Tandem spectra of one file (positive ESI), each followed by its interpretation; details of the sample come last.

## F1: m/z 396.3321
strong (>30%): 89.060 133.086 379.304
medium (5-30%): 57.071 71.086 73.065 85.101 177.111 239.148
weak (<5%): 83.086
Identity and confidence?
Tentatively 2-[2-[2-[2-(2-decoxyethoxy)ethoxy]ethoxy]ethoxy]ethanol, CCCCCCCCCCOCCOCCOCCOCCOCCO or a related isomer (C20H42O6, [M+NH4]+). Class: Organooxygen compounds. Estimated probability 0.53. Eluted at 280 s.
Chance of each structure for C20H42O6 [M+NH4]+: 2-[2-[2-[2-(2-decoxyethoxy)ethoxy]ethoxy]ethoxy]ethanol, CCCCCCCCCCOCCOCCOCCOCCOCCO, p=53%; CCCCC(C)CCCCOCCOCCOCCOCCOCCO, p=6%; CCCCCCC(C)CCOCCOCCOCCOCCOCCO, p=5%; CC(C)CCCCCCCOCCOCCOCCOCCOCCO, p=4%; CCCCCC(C)CCCOCCOCCOCCOCCOCCO, p=4%; other, p=28%
Annotated peaks: 57.071 = C4H9+; 71.086 = C5H11+; 73.065 = C4H9O+; 85.101 = C6H13+; 89.060 = C4H9O2+; 133.086 = C6H13O3+; 177.111 = C8H17O4+; 239.148 = C10H23O6+; 379.304 = C20H43O6+ (loss of NH3)

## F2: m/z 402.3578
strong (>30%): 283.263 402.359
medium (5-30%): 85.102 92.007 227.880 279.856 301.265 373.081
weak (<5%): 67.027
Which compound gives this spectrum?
Ion formula probably C23H48NO4+. Estimated probability 0.65. Eluted at 286 s.
Annotated peaks: 85.102 = C6H13+; 283.263 = C18H35O2+; 402.359 = C23H48NO4+ precursor

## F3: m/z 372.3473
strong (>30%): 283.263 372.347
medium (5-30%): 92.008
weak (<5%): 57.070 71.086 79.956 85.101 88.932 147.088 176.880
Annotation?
Likely 2-hexadecanoyloxyethyl-(2-hydroxyethyl)-dimethylazanium, CCCCCCCCCCCCCCCC(=O)OCC[N+](C)(C)CCO or a close isomer (C22H46NO3, [M]+). Estimated probability 0.71. Eluted at 292 s.
Chance of each structure for C22H46NO3 [M]+: 2-hexadecanoyloxyethyl-(2-hydroxyethyl)-dimethylazanium, CCCCCCCCCCCCCCCC(=O)OCC[N+](C)(C)CCO, p=71%; other, p=29%
Annotated peaks: 57.070 = C4H9+; 71.086 = C5H11+; 283.263 = C18H35O2+ (loss of C4H11NO); 372.347 = C22H46NO3+ precursor

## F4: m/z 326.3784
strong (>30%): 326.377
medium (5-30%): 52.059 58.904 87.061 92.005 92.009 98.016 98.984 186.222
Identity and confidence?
Ion formula probably C22H48N+. Eluted at 301 s.

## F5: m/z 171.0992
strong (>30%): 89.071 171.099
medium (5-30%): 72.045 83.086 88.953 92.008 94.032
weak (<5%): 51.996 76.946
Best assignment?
No annotation. Eluted at 331 s.

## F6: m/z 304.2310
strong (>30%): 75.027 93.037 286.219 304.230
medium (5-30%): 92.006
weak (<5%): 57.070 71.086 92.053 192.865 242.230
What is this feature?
Low-mass fragments fit 71.086 C5H11+, 57.070 C4H9+. Formula candidates: C16H34NO2S+ (score 0.50, explains 71%). Eluted at 347 s.

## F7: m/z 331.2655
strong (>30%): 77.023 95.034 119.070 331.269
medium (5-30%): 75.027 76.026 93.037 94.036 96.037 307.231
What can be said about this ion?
Low-mass fragments fit 119.070 C5H11O3+, 77.023 C2H5O3+. Eluted at 348 s.

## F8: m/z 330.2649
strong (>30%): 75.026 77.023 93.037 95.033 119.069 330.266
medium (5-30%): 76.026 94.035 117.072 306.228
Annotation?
Low-mass fragments fit 77.023 C2H5O3+. Eluted at 348 s.

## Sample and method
MS platform: LTQ Orbitrap
Study design: A collection of pure natural compounds isolated from plants by a company, analysed by MS/MS for a spectral library. There is no experimental comparison between groups.
Sample: run type: standard; method: positive mode, LTQ Orbitrap; material: pure plant-isolated natural compound
Project: MSMS-Chooser-[PF017811-01]
Repository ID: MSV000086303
